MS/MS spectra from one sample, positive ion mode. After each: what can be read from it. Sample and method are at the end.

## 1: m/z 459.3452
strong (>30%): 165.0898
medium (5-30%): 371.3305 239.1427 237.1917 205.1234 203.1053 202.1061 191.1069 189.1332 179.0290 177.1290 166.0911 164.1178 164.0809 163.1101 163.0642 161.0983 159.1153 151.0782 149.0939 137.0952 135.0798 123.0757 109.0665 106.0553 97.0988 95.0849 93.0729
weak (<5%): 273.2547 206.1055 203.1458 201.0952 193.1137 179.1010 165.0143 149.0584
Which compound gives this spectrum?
Likely formula C29H46O4 ([M+H]+, ion C29H47O4+). Likely class: Prenol lipids. Observed at 381 s.
Assigned peaks: 95.0849: C7H11+; 135.0798: C9H11O+; 137.0952: C9H13O+; 149.0584: C9H9O2+; 159.1153: C12H15+; 163.1101: C11H15O+; 165.0898: C10H13O2+; 203.1053: C13H15O2+; 239.1427: C17H19O+; 371.3305: C26H43O+ loss of C3H4O3

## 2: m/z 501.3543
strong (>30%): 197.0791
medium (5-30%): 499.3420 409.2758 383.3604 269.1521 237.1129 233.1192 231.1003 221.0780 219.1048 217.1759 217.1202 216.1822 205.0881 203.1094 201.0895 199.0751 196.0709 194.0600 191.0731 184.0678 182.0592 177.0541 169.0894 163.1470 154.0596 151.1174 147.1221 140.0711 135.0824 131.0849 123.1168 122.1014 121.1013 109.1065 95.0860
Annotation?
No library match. Formula: undetermined. Small ions: 163.1470 C12H19+, 131.0849 C10H11+, 123.1168 C9H15+. Observed at 324 s.

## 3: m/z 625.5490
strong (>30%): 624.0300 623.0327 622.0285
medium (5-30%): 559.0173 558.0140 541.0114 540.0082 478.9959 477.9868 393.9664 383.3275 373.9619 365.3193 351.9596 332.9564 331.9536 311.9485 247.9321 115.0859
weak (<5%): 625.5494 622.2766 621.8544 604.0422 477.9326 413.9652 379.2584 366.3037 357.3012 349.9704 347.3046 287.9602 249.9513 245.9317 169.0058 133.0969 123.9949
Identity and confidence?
Composition C37H73N2O5+; not identified further. Much of the strong signal is not assigned to this ion. Observed at 374 s.

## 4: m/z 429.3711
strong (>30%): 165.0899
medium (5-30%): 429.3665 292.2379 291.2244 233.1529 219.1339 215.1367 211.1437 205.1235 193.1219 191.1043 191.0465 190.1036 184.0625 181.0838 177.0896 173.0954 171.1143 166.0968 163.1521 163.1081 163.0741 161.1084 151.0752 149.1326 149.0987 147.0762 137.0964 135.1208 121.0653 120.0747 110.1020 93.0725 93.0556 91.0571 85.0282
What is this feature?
Best ion formula, uncertain: C29H49O2+. Observed at 317 s.
Assigned peaks: 85.0282: C4H5O2+; 137.0964: C9H13O+; 149.1326: C11H17+; 151.0752: C9H11O2+; 163.0741: C10H11O2+; 165.0899: C10H13O2+; 173.0954: C12H13O+; 177.0896: C11H13O2+; 193.1219: C12H17O2+; 233.1529: C15H21O2+; 429.3665: C29H49O2+ precursor

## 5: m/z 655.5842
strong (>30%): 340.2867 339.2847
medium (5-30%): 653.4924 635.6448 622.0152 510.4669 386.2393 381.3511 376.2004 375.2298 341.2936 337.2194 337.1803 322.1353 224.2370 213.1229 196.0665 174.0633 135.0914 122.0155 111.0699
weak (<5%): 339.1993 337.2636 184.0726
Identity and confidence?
Best ion formula, uncertain: C38H80NaO6+. This scan alone may not settle the call. Observed at 358 s.
Assigned peaks: 339.2847: C19H40NaO3+

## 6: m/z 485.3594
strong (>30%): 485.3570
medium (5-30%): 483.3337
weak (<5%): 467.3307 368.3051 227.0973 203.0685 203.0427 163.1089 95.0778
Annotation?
Composition C29H50NaO4+; not identified further. This ion alone may not settle the call. Observed at 364 s.

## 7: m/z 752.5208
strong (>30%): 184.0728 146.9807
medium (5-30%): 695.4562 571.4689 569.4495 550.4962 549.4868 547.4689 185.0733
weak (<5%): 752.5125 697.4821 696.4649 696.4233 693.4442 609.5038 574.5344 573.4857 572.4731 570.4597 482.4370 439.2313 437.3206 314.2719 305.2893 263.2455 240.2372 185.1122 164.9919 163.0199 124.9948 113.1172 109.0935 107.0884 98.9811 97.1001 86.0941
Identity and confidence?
Likely formula C42H74NO8P ([M+H]+, ion C42H75NO8P+). Likely class: Glycerophospholipids. This scan alone may not settle the call. Observed at 360 s.
Assigned peaks: 184.0728: C5H15NO4P+; 547.4689: C35H63O4+; 549.4868: C35H65O4+; 550.4962: C38H64NO+; 569.4495: C30H66O7P+; 571.4689: C37H63O4+; 752.5125: C42H75NO8P+ precursor

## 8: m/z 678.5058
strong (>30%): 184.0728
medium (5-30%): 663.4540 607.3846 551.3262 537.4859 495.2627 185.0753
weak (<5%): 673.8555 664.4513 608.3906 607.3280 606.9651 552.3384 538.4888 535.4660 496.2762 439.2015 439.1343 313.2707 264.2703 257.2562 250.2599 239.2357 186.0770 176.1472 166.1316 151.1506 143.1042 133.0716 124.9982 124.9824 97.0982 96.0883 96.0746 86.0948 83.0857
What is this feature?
Composition C36H73NO8P+; not identified further. Likely class: Glycerophospholipids. This scan alone may not settle the call. Observed at 393 s.
Assigned peaks: 184.0728: C5H15NO4P+; 239.2357: C16H31O+; 537.4859: C34H65O4+

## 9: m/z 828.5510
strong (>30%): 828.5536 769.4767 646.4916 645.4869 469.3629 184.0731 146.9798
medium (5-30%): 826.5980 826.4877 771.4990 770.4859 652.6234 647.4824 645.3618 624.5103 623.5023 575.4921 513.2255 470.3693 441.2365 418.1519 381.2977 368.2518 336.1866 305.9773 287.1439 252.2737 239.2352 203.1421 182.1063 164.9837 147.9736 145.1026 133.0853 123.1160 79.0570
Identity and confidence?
Best ion formula, uncertain: C46H80NNaO8P+. Likely class: Glycerophospholipids. Observed at 377 s.
Assigned peaks: 123.1160: C9H15+; 203.1421: C14H19O+; 239.2352: C16H31O+; 381.2977: C23H41O4+; 623.5023: C41H67O4+; 645.4869: C43H65O4+; 769.4767: C43H71NaO8P+ loss of C3H9N; 828.5536: C46H80NNaO8P+ precursor

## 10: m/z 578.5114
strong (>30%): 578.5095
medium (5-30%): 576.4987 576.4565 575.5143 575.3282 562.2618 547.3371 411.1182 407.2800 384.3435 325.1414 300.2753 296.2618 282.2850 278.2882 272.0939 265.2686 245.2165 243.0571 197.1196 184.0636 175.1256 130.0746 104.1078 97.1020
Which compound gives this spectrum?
Best ion formula, uncertain: C34H69NNaO4+. This ion alone may not settle the call. Observed at 387 s.

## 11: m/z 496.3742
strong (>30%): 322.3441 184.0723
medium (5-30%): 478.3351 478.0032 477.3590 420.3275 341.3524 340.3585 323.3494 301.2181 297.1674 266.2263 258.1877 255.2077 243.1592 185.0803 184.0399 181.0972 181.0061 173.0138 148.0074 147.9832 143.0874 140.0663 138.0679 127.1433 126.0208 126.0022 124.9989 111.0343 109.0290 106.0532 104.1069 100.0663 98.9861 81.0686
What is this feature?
A weak lead: PC O-17:0, C25H54NO6P, [M+H]+. Observed at 319 s.
Assigned peaks: 81.0686: C6H9+; 104.1069: C5H14NO+; 124.9989: C2H6O4P+; 181.0972: C7H18O3P+; 184.0723: C5H15NO4P+; 322.3441: C22H44N+

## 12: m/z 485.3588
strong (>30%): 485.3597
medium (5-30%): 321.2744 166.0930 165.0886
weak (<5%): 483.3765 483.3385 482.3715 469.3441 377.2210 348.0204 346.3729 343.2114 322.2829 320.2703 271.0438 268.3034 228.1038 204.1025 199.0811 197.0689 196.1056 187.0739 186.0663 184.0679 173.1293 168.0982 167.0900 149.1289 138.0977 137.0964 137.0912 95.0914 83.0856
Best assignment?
Best ion formula, uncertain: C29H50NaO4+. This ion alone may not settle the call. Observed at 331 s.
Assigned peaks: 83.0856: C6H11+; 137.0964: C9H13O+; 165.0886: C8H14NaO2+; 187.0739: C12H11O2+; 321.2744: C19H38NaO2+; 485.3597: C29H50NaO4+ precursor

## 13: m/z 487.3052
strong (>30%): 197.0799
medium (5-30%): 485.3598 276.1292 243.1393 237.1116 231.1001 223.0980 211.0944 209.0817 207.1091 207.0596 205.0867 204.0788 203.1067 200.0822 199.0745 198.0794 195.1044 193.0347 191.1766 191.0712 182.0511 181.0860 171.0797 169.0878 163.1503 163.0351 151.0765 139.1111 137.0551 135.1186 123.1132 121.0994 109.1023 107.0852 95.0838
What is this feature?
Best ion formula, uncertain: C29H43O6+. Observed at 325 s.
Assigned peaks: 107.0852: C8H11+; 139.1111: C9H15O+; 171.0797: C12H11O+; 181.0860: C10H13O3+; 197.0799: C10H13O4+; 199.0745: C13H11O2+; 203.1067: C13H15O2+; 231.1001: C14H15O3+; 237.1116: C13H17O4+

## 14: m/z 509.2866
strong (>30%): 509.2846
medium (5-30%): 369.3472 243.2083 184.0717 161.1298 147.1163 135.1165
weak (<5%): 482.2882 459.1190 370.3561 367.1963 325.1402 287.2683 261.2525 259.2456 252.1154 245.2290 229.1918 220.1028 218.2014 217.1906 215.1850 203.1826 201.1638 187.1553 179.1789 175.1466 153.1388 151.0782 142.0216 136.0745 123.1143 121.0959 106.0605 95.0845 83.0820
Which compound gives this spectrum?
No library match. Formula: undetermined. Small ions: 147.1163 C11H15+, 135.1165 C10H15+, 121.0959 C4H13N2O2+, 95.0845 C7H11+. Observed at 324 s.

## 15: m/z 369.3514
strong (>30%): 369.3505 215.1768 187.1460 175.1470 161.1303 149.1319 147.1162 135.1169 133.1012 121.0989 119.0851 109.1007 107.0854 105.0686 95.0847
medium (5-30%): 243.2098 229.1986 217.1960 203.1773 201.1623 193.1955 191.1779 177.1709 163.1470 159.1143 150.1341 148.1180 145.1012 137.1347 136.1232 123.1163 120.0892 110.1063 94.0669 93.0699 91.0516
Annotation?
Composition C27H45+; not identified further. Likely class: Steroids and steroid derivatives. Observed at 370 s.
Possible structures (probability): CC(C)CCCC(C)C1CCC2C3C=CC4=CCCCC4(C)C3CCC12C as [M+H]+: 0.05; Cholesta-3,5-diene, CC(C)CCCC(C)C1CCC2C3CC=C4C=CCCC4(C)C3CCC12C as [M+H]+: 0.04; CC(C)CCCC(C)C1CCC2C3C(O)CC4=CCCCC4(C)C3CCC12C as [M+H-H2O]+: 0.04; something else: 0.87
Assigned peaks: 93.0699: C7H9+; 95.0847: C7H11+; 105.0686: C8H9+; 107.0854: C8H11+; 109.1007: C8H13+; 119.0851: C9H11+; 123.1163: C9H15+; 133.1012: C10H13+; 135.1169: C10H15+; 145.1012: C11H13+; 147.1162: C11H15+; 149.1319: C11H17+; 163.1470: C12H19+; 175.1470: C13H19+; 191.1779: C14H23+; 201.1623: C15H21+; 243.2098: C18H27+; 369.3505: C27H45+ precursor

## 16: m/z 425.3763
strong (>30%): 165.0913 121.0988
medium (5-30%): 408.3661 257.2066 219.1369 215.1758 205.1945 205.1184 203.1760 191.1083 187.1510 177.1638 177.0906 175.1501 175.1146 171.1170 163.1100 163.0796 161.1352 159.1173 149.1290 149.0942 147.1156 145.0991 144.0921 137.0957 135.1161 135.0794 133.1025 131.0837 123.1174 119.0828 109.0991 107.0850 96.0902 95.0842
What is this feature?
Best ion formula, uncertain: C30H49O+. This scan alone may not settle the call. Much of the strong signal is not assigned to this ion. Observed at 388 s.

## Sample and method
Sample origin: Mus musculus
Instrument: impact
Sample: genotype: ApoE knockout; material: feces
Project: ApoE-Knockout Mice Hypoxia Antibiotics
Keywords: Fecal, Mouse, Hypoxia
